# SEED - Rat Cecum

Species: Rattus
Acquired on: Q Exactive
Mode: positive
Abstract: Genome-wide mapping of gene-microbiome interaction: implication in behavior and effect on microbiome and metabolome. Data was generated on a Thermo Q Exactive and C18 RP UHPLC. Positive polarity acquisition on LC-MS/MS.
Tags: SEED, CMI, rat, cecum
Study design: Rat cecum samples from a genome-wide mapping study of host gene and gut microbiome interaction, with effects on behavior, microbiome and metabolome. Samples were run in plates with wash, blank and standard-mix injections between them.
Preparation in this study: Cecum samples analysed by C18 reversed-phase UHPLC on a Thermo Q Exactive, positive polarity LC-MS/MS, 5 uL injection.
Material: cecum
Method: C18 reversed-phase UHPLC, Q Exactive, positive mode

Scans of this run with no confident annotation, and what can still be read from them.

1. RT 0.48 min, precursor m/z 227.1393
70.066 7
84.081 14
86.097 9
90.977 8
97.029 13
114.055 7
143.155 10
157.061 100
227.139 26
[M+H]+ of C11H18N2O3; best candidate, uncertain: pentobarbital, CCCC(C)C1(CC)C(=O)NC(=O)NC1=O.
Structure candidates for C11H18N2O3 [M+H]+, most likely first: pentobarbital, CCCC(C)C1(CC)C(=O)NC(=O)NC1=O, p=58%; Amobarbital, CCC1(CCC(C)C)C(=O)N=C(O)NC1=O, p=14%; 5-ethyl-5-pentan-3-yl-1,3-diazinane-2,4,6-trione, CCC(CC)C1(CC)C(=O)NC(=O)NC1=O, p=8%; something else, p=20%
Fragment ions: m/z 227.139 precursor; m/z 157.061 C6H9N2O3+ (loss of C5H10); m/z 143.155 C8H19N2+ (loss of C3O3); m/z 114.055 C5H8NO2+ (loss of C6H11NO); m/z 97.029 C5H5O2+ (loss of C6H14N2O); m/z 86.097 C5H12N+ (loss of C6H7NO3); m/z 84.081 C5H10N+ (loss of C6H9NO3); m/z 70.066 C4H8N+ (loss of C7H11NO3)

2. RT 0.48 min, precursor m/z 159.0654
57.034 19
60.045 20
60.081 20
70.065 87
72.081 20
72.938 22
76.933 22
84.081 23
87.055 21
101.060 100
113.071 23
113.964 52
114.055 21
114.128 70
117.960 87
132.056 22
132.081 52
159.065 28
Precursor loses HCN to 132.056. Small ions: 132.056 C7H6N3+, 114.055 C5H8NO2+, 113.071 C5H9N2O+, 101.060 C5H9O2+, 87.055 C3H7N2O+, 57.034 C3H5O+.

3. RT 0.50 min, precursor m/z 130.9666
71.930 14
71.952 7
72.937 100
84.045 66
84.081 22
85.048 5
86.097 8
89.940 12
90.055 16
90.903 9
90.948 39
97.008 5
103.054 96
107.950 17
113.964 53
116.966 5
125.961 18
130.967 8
Likely iron adduct ion: FeC2H5NO2+.

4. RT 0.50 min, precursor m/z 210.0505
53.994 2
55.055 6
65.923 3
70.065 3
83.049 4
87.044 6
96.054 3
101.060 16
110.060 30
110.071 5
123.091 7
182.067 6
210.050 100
Small ions: 110.071 C5H8N3+, 110.060 C6H8NO+, 101.060 C5H9O2+, 87.044 C4H7O2+, 83.049 C5H7O+, 55.055 C4H7+.

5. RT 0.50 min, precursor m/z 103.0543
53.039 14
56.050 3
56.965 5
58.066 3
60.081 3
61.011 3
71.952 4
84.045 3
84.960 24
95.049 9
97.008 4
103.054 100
Ion formula C8H7+; adduct and structure open. A better scan would help confirm this.

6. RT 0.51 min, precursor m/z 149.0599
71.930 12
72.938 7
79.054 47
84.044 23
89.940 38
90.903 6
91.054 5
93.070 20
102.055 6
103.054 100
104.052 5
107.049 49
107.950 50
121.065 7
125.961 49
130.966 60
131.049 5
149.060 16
Likely formula C9H8O2 ([M+H]+, ion C9H9O2+).

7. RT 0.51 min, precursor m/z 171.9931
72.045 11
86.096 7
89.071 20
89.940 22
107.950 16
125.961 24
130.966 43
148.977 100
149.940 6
Reads as inorganic or metal-containing ion.

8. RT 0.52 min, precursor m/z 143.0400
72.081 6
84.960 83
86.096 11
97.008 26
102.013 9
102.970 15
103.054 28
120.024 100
Unknown.

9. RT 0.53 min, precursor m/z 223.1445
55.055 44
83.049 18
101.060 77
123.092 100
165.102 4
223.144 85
Ion formula probably C12H19N2O2+.
Fragment ions: m/z 223.144 precursor; m/z 165.102 C9H13N2O+ (loss of C3H6O); m/z 123.092 C7H11N2+ (loss of C5H8O2); m/z 101.060 C5H9O2+ (loss of C7H10N2); m/z 83.049 C5H7O+ (loss of C7H12N2O); m/z 55.055 C4H7+ (loss of C8H12N2O2)

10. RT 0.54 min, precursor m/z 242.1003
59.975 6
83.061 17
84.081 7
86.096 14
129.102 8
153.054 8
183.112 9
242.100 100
Ion formula C9H17NNaO5+; adduct and structure open. A better scan would help confirm this.

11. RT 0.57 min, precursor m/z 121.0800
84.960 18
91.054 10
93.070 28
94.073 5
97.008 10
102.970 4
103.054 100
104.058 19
Unassigned.

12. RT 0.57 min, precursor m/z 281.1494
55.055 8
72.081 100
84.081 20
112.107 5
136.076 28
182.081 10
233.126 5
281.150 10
Likely Val-Tyr, CC(C)C(N)C(=O)NC(Cc1ccc(O)cc1)C(=O)O or a close isomer (C14H20N2O4, [M+H]+). Class: Carboxylic acids and derivatives.
Structure candidates for C14H20N2O4 [M+H]+, most likely first: Val-Tyr, CC(C)C(N)C(=O)NC(Cc1ccc(O)cc1)C(=O)O, p=86%; something else, p=14%
Fragment ions: m/z 281.150 precursor; m/z 182.081 C9H12NO3+ (loss of C5H9NO); m/z 136.076 C8H10NO+ (loss of C6H11NO3); m/z 84.081 C5H10N+ (loss of C9H11NO4); m/z 72.081 C4H10N+; m/z 55.055 C4H7+

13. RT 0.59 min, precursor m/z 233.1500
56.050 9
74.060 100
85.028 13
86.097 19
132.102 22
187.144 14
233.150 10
Likely formula C10H20N2O4 ([M+H]+, ion C10H21N2O4+). Class: Carboxylic acids and derivatives.
Structure candidates for C10H20N2O4 [M+H]+, most likely first: Threonylleucine, CC(C)CC(NC(=O)C(N)C(C)O)C(=O)O, p=30%; Thr-Ile, CCC(C)C(NC(=O)C(N)C(C)O)C(=O)O, p=10%; something else, p=60%
Fragment ions: m/z 233.150 precursor; m/z 187.144 C9H19N2O2+ (loss of CH2O2); m/z 132.102 C6H14NO2+ (loss of C4H7NO2); m/z 86.097 C5H12N+ (loss of C5H9NO4); m/z 85.028 C4H5O2+ (loss of C6H16N2O2); m/z 74.060 C3H8NO+ (loss of C7H13NO3); m/z 56.050 C3H6N+ (loss of C7H15NO4)

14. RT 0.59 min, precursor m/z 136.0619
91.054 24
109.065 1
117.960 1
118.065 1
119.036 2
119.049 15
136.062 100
Ion formula C5H6N5+; adduct and structure open.

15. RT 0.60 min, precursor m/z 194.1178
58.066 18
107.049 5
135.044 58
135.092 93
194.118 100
Ion formula probably C11H16NO2+.

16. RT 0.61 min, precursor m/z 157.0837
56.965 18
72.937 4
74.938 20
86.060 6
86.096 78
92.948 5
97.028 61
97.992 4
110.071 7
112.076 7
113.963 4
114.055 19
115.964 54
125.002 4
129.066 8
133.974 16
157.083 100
Small ions: 129.066 C5H9N2O2+, 114.055 C5H8NO2+, 112.076 C6H10NO+, 110.071 C5H8N3+, 97.028 C5H5O2+, 86.060 C4H8NO+.

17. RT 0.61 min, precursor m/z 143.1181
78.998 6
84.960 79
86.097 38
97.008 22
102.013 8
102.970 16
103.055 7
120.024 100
Likely formula C7H14N2O ([M+H]+, ion C7H15N2O+). Much of the strong signal is not assigned to this ion.

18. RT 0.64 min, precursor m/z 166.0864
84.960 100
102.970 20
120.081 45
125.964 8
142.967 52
Ion formula C9H12NO2+; adduct and structure open. Much of the strong signal is not assigned to this ion.

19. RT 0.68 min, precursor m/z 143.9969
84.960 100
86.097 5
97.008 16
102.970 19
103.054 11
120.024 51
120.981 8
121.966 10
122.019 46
Reads as inorganic or metal-containing ion. A better scan would help confirm this.

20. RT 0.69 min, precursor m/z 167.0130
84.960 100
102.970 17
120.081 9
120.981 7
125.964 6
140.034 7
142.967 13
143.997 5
Reads as inorganic or metal-containing ion.

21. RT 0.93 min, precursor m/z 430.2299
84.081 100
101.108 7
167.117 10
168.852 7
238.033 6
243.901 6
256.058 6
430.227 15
Small ions: 101.108 C5H13N2+, 84.081 C5H10N+.

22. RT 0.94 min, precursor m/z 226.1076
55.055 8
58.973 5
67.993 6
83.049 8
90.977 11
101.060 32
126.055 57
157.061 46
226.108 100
Ion formula probably C11H16NO4+.
Structure candidates for C11H15NO4 [M+H]+, most likely first: 5-(3-hydroxy-2-methyl-4-oxo-1-pyridinyl)pentanoic acid, Cc1c(O)c(=O)ccn1CCCCC(=O)O, p=35%; something else, p=65%
Fragment ions: m/z 226.108 precursor; m/z 126.055 C6H8NO2+ (loss of C5H8O2); m/z 101.060 C5H9O2+ (loss of C6H7NO2); m/z 83.049 C5H7O+ (loss of C6H9NO3); m/z 55.055 C4H7+ (loss of C7H9NO4)

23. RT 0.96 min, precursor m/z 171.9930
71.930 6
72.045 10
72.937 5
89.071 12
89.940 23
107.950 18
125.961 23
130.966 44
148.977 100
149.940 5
Reads as inorganic or metal-containing ion.

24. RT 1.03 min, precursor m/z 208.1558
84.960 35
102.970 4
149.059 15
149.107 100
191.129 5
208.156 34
Ion formula probably C10H18N5+.
Fragment ions: m/z 208.156 precursor; m/z 191.129 C10H15N4+ (loss of NH3); m/z 149.107 C9H13N2+ (loss of CH5N3)

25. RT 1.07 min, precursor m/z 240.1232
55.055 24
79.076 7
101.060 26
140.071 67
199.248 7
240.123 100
Likely formula C12H17NO4 ([M+H]+, ion C12H18NO4+).
Fragment ions: m/z 240.123 precursor; m/z 140.071 C7H10NO2+ (loss of C5H8O2); m/z 101.060 C5H9O2+ (loss of C7H9NO2); m/z 55.055 C4H7+ (loss of C8H11NO4)
